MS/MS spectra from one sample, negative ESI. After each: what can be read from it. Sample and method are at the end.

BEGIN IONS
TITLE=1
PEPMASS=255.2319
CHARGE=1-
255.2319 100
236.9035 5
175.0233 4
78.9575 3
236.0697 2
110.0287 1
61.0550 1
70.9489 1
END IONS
C16H31O2-; most likely C16H32O2 as [M-H]-. No structure assigned. Eluted at 695 s. Collision energy 35.

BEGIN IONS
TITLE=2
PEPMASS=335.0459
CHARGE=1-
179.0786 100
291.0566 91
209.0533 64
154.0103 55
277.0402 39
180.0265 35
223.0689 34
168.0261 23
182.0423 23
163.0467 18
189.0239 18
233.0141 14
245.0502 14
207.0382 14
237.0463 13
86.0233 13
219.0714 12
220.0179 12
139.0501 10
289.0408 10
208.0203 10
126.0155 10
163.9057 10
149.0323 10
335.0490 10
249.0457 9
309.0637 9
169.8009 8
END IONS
Precursor loses CO2 to 291.0566, CH2O2 to 289.0408. Candidate ion formulas, none certain: C9H11N4O10- (score 0.19, explains 87%). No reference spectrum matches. Eluted at 685 s. Collision energy 40.

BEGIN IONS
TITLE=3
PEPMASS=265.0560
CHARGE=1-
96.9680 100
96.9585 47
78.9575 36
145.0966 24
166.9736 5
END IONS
Reads as inorganic or metal-containing ion. Eluted at 720 s. Collision energy 40.

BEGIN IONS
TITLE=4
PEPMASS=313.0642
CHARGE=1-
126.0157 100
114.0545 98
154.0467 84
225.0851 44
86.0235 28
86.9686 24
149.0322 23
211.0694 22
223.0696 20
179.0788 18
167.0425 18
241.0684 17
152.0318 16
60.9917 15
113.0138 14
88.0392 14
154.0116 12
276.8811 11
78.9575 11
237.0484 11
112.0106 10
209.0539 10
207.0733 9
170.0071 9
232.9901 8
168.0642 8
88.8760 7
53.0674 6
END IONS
The ion is C10H14N2NaO8-. This ion alone may not settle the call. Eluted at 699 s. Collision energy 40.

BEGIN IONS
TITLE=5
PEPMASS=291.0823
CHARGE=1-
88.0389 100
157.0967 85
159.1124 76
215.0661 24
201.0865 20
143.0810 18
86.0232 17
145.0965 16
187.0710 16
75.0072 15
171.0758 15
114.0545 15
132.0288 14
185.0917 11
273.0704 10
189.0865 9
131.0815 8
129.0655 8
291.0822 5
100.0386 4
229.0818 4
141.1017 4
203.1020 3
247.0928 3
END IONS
Best structure, with high confidence: EDTA, O=C(O)CN(CCN(CC(=O)O)CC(=O)O)CC(=O)O (C10H16N2O8, [M-H]-). Eluted at 672 s. Collision energy 40.

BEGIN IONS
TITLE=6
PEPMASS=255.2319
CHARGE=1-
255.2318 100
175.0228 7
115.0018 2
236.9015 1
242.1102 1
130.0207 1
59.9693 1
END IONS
C16H31O2-; most likely C16H32O2 as [M-H]-. No structure assigned. Eluted at 669 s. Collision energy 35.

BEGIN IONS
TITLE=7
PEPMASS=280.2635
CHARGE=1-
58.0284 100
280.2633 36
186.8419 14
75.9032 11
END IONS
Tentative composition C18H34NO-. Eluted at 655 s. Collision energy 40.

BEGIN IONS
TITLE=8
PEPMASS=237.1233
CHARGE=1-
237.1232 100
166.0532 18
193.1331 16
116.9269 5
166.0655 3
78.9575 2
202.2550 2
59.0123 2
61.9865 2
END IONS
Tentative composition C12H17N2O3-. A better scan would help confirm this. Eluted at 709 s. Collision energy 35.

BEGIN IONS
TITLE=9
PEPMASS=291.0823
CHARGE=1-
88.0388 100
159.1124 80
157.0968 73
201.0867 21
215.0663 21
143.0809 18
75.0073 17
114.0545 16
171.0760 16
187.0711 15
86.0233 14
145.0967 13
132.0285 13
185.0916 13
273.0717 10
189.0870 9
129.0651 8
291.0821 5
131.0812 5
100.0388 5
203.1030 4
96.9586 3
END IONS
Best structure, with high confidence: EDTA, O=C(O)CN(CCN(CC(=O)O)CC(=O)O)CC(=O)O (C10H16N2O8, [M-H]-). Eluted at 646 s. Collision energy 40.

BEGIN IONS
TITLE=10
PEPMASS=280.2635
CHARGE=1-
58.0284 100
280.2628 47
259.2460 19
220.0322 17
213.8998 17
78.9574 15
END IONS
C18H34NO-; most likely C18H35NO as [M-H]-. No structure assigned. Eluted at 688 s. Collision energy 40.

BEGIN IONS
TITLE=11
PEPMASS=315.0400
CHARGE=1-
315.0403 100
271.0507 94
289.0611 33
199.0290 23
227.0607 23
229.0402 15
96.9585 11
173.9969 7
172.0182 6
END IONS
Precursor loses CO2 to 271.0507, C3H2O3 to 229.0402. No formula scored well. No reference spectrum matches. Eluted at 649 s. Collision energy 40.

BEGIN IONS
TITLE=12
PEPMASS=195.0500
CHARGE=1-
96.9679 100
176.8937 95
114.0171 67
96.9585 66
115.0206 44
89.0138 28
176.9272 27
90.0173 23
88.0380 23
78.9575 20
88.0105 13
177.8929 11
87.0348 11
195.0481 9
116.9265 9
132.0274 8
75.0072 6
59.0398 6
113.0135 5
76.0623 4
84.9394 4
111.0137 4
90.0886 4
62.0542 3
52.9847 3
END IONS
Tentative composition C6H11O7-. This spectrum alone may not be enough to confirm it. The spectrum may be mixed. Eluted at 713 s. Collision energy 35.

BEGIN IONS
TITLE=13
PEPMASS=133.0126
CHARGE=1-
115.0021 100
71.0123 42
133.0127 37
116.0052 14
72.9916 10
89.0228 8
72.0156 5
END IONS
Precursor loses H2O to 115.0021, C2H4O2 to 72.9916. No formula scored well. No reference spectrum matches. Eluted at 649 s. Collision energy 35.

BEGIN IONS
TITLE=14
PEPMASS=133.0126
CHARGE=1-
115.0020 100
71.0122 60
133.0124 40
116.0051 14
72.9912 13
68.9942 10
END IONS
Precursor loses H2O to 115.0020. No formula scored well. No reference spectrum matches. The spectrum may be mixed. Eluted at 675 s. Collision energy 35.

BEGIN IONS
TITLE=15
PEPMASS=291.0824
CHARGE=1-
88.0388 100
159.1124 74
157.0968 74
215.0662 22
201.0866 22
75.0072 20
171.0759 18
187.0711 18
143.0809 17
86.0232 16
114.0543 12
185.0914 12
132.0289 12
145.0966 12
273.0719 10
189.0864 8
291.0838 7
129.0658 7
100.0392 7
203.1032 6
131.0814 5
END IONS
Best structure, with high confidence: EDTA, O=C(O)CN(CCN(CC(=O)O)CC(=O)O)CC(=O)O (C10H16N2O8, [M-H]-). Eluted at 699 s. Collision energy 40.

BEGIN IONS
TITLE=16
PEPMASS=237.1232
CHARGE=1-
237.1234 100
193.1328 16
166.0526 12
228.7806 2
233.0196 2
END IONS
Tentative composition C12H17N2O3-. Eluted at 646 s. Collision energy 35.

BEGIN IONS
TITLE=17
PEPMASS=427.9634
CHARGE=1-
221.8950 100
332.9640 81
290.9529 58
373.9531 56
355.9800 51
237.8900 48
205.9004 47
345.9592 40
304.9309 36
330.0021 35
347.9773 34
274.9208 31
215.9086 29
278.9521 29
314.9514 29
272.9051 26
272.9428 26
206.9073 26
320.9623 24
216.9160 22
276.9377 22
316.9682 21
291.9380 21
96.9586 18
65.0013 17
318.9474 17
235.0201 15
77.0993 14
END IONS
Reads as inorganic or metal-containing ion. Eluted at 666 s. Collision energy 40.

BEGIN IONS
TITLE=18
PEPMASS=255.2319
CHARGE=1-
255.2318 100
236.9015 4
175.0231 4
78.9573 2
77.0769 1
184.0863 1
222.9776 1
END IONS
C16H31O2-; most likely C16H32O2 as [M-H]-. No structure assigned. Eluted at 720 s. Collision energy 35.

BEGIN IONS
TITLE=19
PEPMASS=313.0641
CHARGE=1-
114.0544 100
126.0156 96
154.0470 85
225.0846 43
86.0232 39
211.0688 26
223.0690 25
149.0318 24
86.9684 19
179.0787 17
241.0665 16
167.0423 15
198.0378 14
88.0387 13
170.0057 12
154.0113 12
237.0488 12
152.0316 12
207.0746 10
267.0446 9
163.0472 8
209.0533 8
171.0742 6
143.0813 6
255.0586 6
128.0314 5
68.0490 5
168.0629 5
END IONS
Likely EDTA, O=C(O)CN(CCN(CC(=O)O)CC(=O)O)CC(=O)O (C10H16N2O8, [M+Na-2H]-). Likely class: Carboxylic acids and derivatives. This ion alone may not settle the call. Eluted at 675 s. Collision energy 40.
Assigned peaks: 68.0490 C2H7NNa-; 86.0232 CH5NNaO2-; 114.0544 C3H9NNaO2- (loss of C7H5NO6); 154.0113 C4H5NNaO4- (loss of C6H9NO4); 198.0378 C6H9NNaO5- (loss of C4H5NO3); 207.0746 C8H12N2NaO3- (loss of C2H2O5); 209.0533 C7H10N2NaO4- (loss of C3H4O4); 211.0688 C7H12N2NaO4- (loss of C3H2O4); 223.0690 C8H12N2NaO4- (loss of C2H2O4); 225.0846 C8H14N2NaO4- (loss of C2O4); 237.0488 C8H10N2NaO5- (loss of C2H4O3); 241.0665 C6H13N2O8- (loss of C4HNa); 255.0586 C8H12N2NaO6- (loss of C2H2O2)

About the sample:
Organism: Mus musculus
Instrument: Thermo Q Exactive Orbitrap
Treatment: 13C-glucose infusion of dam for 3 hours
Time: embryonic day 15
Health: normal pregnancy (euglycemic)
Material: maternal serum
Genotype: wild type dam
This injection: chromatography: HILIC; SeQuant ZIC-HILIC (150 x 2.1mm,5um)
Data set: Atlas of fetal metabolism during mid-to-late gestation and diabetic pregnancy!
